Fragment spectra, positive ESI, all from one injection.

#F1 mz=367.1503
84.0809   6 (C5H10N+), 85.0286   13 (C4H5O2+), 130.0656   23 (C9H8N+), 132.0809   19 (C9H10N+)
144.0810   40 (C10H10N+), 146.0603   36 (C9H8NO+), 156.0810   36 (C11H10N+), 168.0811   10 (C12H10N+)
183.0919   10 (C12H11N2+), 186.0917   8 (C12H12NO+), 188.0710   75 (C11H10NO2+), 189.0741   9
202.0866   12 (C12H12NO2+), 218.0665   12 (C8H12NO6+), 229.0974   100 (C13H13N2O2+), 230.0816   9 (C13H12NO3+)
230.1010   15, 240.1024   8 (C15H14NO2+), 252.0729   28, 254.0812   7 (C15H12NO3+)
258.1134   22 (C15H16NO3+), 271.1082   10 (C15H15N2O3+ loss of C2H8O4), 276.1231   26 (C15H18NO4+ loss of C2H5NO3), 331.1290   14 (C17H19N2O5+ loss of 2 H2O)
332.1133   42 (C17H18NO6+ loss of H2O + NH3), 333.1158   8, 349.1394   57 (C17H21N2O6+ loss of H2O), 350.1430   11
ID: Likely 1-beta-D-Glucopyranosyl-L-tryptophan, NC(Cc1cn(C2OC(CO)C(O)C(O)C2O)c2ccccc12)C(=O)O or a close isomer (C17H22N2O7, [M+H]+). Retention 1.0 min.
Chance of each structure for C17H22N2O7 [M+H]+: Tryptophan 2-C-mannoside, NC(Cc1c(C2OC(CO)C(O)C(O)C2O)[nH]c2ccccc12)C(=O)O: 0.30; 1-beta-D-Glucopyranosyl-L-tryptophan, NC(Cc1cn(C2OC(CO)C(O)C(O)C2O)c2ccccc12)C(=O)O: 0.22; O=C(O)C1Cc2c([nH]c3ccccc23)C(C(O)C(O)C(O)C(O)CO)N1: 0.03; none of these: 0.45

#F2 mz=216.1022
70.0655   13 (C4H8N+), 72.0811   11, 84.0445   15 (C4H6NO+), 85.0650   5 (C5H9O+)
93.0700   7 (C7H9+), 95.0493   8 (C6H7O+), 95.0857   8 (C7H11+), 96.0445   23 (C5H6NO+)
97.0649   11 (C6H9O+), 99.0441   5 (C5H7O2+), 101.0599   7 (C5H9O2+), 107.0858   6 (C8H11+)
111.0807   20 (C7H11O+), 114.0552   30 (C5H8NO2+), 121.0650   100 (C8H9O+ loss of C5H5NO), 122.0686   8
130.0504   18, 135.0806   6 (C9H11O+ loss of C4H3NO), 139.0758   11 (C8H11O2+ loss of C5H3N), 141.0552   6
142.0502   38, 155.0703   7, 170.0813   7, 181.0863   14
198.0768   23, 198.1131   32, 199.0971   6, 216.1024   21 (precursor)
ID: Likely formula C13H13NO2 ([M+H]+, ion C13H14NO2+). This scan alone may not settle the call. Retention 0.9 min.

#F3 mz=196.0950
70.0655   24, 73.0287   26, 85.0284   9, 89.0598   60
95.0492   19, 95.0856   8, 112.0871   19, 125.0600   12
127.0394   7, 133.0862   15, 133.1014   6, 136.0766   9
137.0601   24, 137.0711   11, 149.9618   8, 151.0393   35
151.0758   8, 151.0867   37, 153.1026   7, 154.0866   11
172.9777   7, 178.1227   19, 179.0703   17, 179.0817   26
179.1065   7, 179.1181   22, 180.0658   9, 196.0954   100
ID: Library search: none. No formula scored well. By mass alone: 154.0866 C8H12NO2+, 151.0867 C8H11N2O+, 137.0711 C7H9N2O+, 133.0862 C6H13O3+, 95.0856 C7H11+, 95.0492 C6H7O+, 89.0598 C4H9O2+, 85.0284 C4H5O2+, 73.0287 C3H5O2+, 70.0655 C4H8N+. Retention 1.0 min.

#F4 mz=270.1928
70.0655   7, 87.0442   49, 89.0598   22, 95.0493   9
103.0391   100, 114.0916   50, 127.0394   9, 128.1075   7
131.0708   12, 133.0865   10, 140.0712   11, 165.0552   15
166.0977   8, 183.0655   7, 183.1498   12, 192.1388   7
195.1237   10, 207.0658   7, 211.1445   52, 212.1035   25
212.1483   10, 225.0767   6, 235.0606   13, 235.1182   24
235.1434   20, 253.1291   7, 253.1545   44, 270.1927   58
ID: Tentative composition C12H24N5O2+. This scan alone may not settle the call. Retention 0.9 min.

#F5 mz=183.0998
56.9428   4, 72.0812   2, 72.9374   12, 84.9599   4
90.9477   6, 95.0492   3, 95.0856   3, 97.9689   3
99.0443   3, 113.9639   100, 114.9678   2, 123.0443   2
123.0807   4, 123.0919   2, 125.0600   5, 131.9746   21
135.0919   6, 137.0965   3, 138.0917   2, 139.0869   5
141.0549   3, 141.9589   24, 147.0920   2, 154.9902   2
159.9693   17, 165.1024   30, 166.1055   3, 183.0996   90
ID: Likely inorganic or metal-containing ion. Retention 0.9 min.

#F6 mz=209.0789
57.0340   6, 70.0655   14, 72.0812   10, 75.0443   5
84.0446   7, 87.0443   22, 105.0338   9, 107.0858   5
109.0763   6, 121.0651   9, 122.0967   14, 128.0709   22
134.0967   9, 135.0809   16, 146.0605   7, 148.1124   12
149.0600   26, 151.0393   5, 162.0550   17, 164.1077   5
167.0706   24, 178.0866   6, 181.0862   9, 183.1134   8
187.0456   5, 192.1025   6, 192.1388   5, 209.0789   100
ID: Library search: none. No formula scored well. By mass alone: 128.0709 C6H10NO2+, 107.0858 C8H11+, 87.0443 C4H7O2+, 84.0446 C4H6NO+, 75.0443 C3H7O2+, 72.0812 C4H10N+, 70.0655 C4H8N+, 57.0340 C3H5O+. Retention 0.9 min.

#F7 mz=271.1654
59.0496   2 (C3H7O+), 70.0654   2 (C4H8N+), 84.0809   2 (C5H10N+), 87.0442   17 (C4H7O2+)
114.0915   7 (C6H12NO+), 128.1072   11 (C7H14NO+), 131.0706   2 (C6H11O3+), 133.0648   2 (C9H9O+)
153.0544   2 (C8H9O3+), 154.0864   4 (C8H12NO2+), 163.1228   3 (C10H15N2+), 165.0551   5
179.0702   3 (C10H11O3+ loss of C3H12N2O), 183.0654   2 (C9H11O4+ loss of C4H12N2), 193.0503   2, 205.1335   5 (C12H17N2O+ loss of CH6O3)
207.0656   2, 212.1034   4, 219.1229   3, 223.1441   4 (C12H19N2O2+ loss of CH4O2)
225.0758   3, 235.0600   3, 235.1440   18 (C13H19N2O2+ loss of 2 H2O), 236.1481   2
253.0710   3, 253.1548   14 (C13H21N2O3+ loss of H2O), 254.1586   2, 271.1653   100 (precursor)
ID: Likely formula C13H22N2O4 ([M+H]+, ion C13H23N2O4+). This scan alone may not settle the call. Retention 1.0 min.

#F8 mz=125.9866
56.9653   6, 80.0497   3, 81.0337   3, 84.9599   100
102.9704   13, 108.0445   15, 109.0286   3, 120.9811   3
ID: Likely calcium adduct ion: CaC3H4NO2+. Retention 0.9 min.

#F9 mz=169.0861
79.0543   13 (C6H7+ loss of C3H6O3), 81.0701   55 (C6H9+ loss of C3H4O3), 89.0597   14 (C4H9O2+ loss of C5H4O), 95.0857   28 (C7H11+ loss of C2H2O3)
96.0809   17, 97.0650   19 (C6H9O+ loss of C3H4O2), 99.0442   11 (C5H7O2+ loss of C4H6O), 99.0806   25 (C6H11O+ loss of C3H2O2)
105.0701   10 (C8H9+ loss of CH2O2 + H2O), 107.0858   10 (C8H11+ loss of CH2O3), 109.0650   100 (C7H9O+ loss of C2H4O2), 110.0603   64
111.0443   26 (C6H7O2+ loss of C3H6O), 123.0807   65 (C8H11O+ loss of CH2O2), 124.0760   77, 125.0600   10 (C7H9O2+ loss of C2H4O)
127.0392   9 (C6H7O3+ loss of C3H6), 127.0756   15 (C7H11O2+ loss of C2H2O), 128.0196   18, 137.0237   17
141.0551   18 (C7H9O3+ loss of C2H4), 141.0914   83 (C8H13O2+ loss of CO), 146.0299   9, 150.0915   11
151.0756   22 (C9H11O2+ loss of H2O), 151.0867   9, 152.0709   56, 169.0863   16 (precursor)
ID: Likely formula C9H12O3 ([M+H]+, ion C9H13O3+). Retention 0.9 min.

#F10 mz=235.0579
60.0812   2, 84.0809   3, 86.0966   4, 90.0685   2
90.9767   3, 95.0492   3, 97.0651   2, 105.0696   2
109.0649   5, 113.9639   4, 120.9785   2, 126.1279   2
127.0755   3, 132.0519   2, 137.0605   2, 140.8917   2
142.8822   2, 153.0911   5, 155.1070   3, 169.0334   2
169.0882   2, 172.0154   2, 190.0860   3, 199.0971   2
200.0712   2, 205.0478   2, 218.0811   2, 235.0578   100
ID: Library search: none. No formula scored well. Losses from the precursor: CH2O to 205.0478. By mass alone: 137.0605 C8H9O2+, 127.0755 C7H11O2+, 109.0649 C7H9O+, 105.0696 C8H9+, 97.0651 C6H9O+, 95.0492 C6H7O+, 86.0966 C5H12N+, 84.0809 C5H10N+, 60.0812 C3H10N+. Retention 1.0 min.

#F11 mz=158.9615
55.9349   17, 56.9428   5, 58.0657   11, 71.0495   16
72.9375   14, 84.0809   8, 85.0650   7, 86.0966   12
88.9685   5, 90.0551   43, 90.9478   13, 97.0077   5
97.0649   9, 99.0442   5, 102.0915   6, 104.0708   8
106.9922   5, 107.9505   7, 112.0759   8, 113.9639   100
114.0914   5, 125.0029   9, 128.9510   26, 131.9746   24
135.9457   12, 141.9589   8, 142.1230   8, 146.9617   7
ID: Likely iron adduct ion: FeC3H5NO3+. Retention 0.9 min.

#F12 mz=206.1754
58.0656   6, 62.9951   5, 69.0339   6 (C4H5O+), 71.0495   12 (C4H7O+)
84.9598   45, 87.0442   16 (C4H7O2+), 95.0855   9 (C7H11+), 97.1014   14 (C7H13+)
107.0492   8, 107.0857   28 (C8H11+ loss of C2H13NO3), 122.0967   11, 125.0964   46 (C8H13O+ loss of C2H11NO2)
125.9864   10, 143.1070   100 (C8H15O2+ loss of C2H9NO), 143.9971   16, 144.1103   12
149.0597   9, 149.0966   20, 155.1068   11, 161.0598   24
162.0553   30, 162.0915   11, 171.1016   15, 178.0506   12
188.0709   15, 189.1018   7, 189.1128   16
ID: Likely formula C10H20O3 ([M+NH4]+, ion C10H24NO3+). Retention 1.0 min.

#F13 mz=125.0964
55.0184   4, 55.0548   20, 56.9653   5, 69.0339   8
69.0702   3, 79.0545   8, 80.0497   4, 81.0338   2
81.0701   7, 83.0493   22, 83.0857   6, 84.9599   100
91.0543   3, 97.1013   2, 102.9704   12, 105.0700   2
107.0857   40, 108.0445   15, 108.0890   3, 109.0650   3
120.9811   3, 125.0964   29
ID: Likely formula C8H12O ([M+H]+, ion C8H13O+). Some main peaks are unassigned, so the spectrum may be mixed. Retention 0.9 min.

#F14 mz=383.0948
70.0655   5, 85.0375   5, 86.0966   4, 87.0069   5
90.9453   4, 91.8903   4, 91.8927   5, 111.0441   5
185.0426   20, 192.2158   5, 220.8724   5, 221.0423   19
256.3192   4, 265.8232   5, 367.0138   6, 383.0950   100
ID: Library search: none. No formula scored well. Losses from the precursor: C6H10O5 to 221.0423. By mass alone: 111.0441 C6H7O2+, 86.0966 C5H12N+, 70.0655 C4H8N+. Retention 1.0 min.

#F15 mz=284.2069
89.0598   74 (C4H9O2+), 90.0631   3, 133.0862   58 (C6H13O3+), 134.0896   3
151.0968   5 (C6H15O4+), 177.1124   8, 195.1229   4 (C8H19O5+ loss of C4H11NO), 239.1490   100 (C10H23O6+ loss of C2H7N)
240.1524   13
ID: Tentatively 3,6,9,12,15-Pentaoxaheptadecan-1-ol, CCOCCOCCOCCOCCOCCO (C12H26O6, [M+NH4]+). Class: Organooxygen compounds. Retention 1.0 min.
Chance of each structure for C12H26O6 [M+NH4]+: 3,6,9,12,15-Pentaoxaheptadecan-1-ol, CCOCCOCCOCCOCCOCCO: 0.55; none of these: 0.45

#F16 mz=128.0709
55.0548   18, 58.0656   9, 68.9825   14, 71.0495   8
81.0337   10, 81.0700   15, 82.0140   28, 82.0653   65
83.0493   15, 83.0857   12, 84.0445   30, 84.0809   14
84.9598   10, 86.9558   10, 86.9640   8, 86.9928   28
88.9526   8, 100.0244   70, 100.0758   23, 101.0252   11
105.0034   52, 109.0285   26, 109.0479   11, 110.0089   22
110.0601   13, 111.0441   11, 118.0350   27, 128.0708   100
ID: Composition C6H10NO2+; not identified further. Retention 1.0 min.

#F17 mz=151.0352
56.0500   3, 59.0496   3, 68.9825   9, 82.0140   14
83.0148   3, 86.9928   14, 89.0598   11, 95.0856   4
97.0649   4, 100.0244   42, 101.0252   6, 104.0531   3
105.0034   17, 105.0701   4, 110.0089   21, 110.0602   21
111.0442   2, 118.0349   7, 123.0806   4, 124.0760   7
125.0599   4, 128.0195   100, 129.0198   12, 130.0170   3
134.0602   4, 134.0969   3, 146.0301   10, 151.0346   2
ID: Likely magnesium adduct ion: MgC5H7N2O2+. This scan alone may not settle the call. Retention 1.0 min.

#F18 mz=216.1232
58.0656   15 (C3H8N+), 69.0703   9 (C5H9+), 70.0655   12 (C4H8N+), 72.0811   17 (C4H10N+)
83.0494   9 (C5H7O+), 84.0444   27 (C4H6NO+), 86.0966   9 (C5H12N+), 95.0493   13 (C6H7O+)
96.0445   14 (C5H6NO+), 111.0442   9 (C6H7O2+), 111.0807   15 (C7H11O+), 114.0552   66 (C5H8NO2+)
121.0650   38 (C8H9O+ loss of C2H9NO3), 125.0964   14 (C8H13O+ loss of C2H5NO3), 130.0503   32 (C5H8NO3+ loss of C5H10O), 139.0757   14 (C8H11O2+ loss of C2H7NO2)
141.0188   10, 142.0502   100 (C6H8NO3+ loss of C4H10O), 144.1022   20 (C7H14NO2+ loss of C3H4O2), 152.0710   10 (C8H10NO2+ loss of C2H8O2)
161.1287   10, 170.0813   12 (C8H12NO3+ loss of C2H6O), 170.1539   12, 181.0863   14 (C10H13O3+ loss of H2O + NH3)
198.0767   16, 198.1129   73 (C10H16NO3+ loss of H2O), 199.0969   12 (C10H15O4+ loss of NH3), 216.1233   46 (precursor)
ID: Likely formula C10H17NO4 ([M+H]+, ion C10H18NO4+). Retention 1.0 min.
Chance of each structure for C10H17NO4 [M+H]+: CC(C)(O)CCN1C(=O)CCC1C(=O)O: 0.44; none of these: 0.56

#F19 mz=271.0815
87.0442   85 (C4H7O2+), 95.0493   17 (C6H7O+), 101.0236   15 (C4H5O3+), 103.0391   31 (C4H7O3+)
114.0915   84, 126.0666   15, 127.0391   25 (C6H7O3+), 128.1073   81
131.0705   21 (C6H11O3+), 151.0393   27 (C8H7O3+), 153.0549   20 (C8H9O3+), 165.0548   79 (C9H9O3+)
179.0705   23 (C10H11O3+ loss of C2H4O4), 181.0497   15 (C9H9O4+ loss of C3H6O3), 183.0656   30 (C9H11O4+ loss of C3H4O3), 193.0502   39 (C10H9O4+ loss of C2H6O3)
205.1341   19, 207.0655   22 (C11H11O4+ loss of CH2O2 + H2O), 211.1443   20, 212.1037   34
219.1227   15, 223.1441   22, 225.0760   34 (C11H13O5+ loss of CH2O2), 235.0602   28 (C12H11O5+ loss of 2 H2O)
235.1445   100, 236.1476   16, 253.0703   31 (C12H13O6+ loss of H2O), 253.1546   59
ID: Likely formula C12H14O7 ([M+H]+, ion C12H15O7+). Retention 1.0 min.

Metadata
Species: Homo sapiens
Instrument: Q Exactive
Study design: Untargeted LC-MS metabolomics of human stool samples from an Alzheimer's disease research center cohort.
Material: stool
Data set: U19 Stanford ADRC Samples
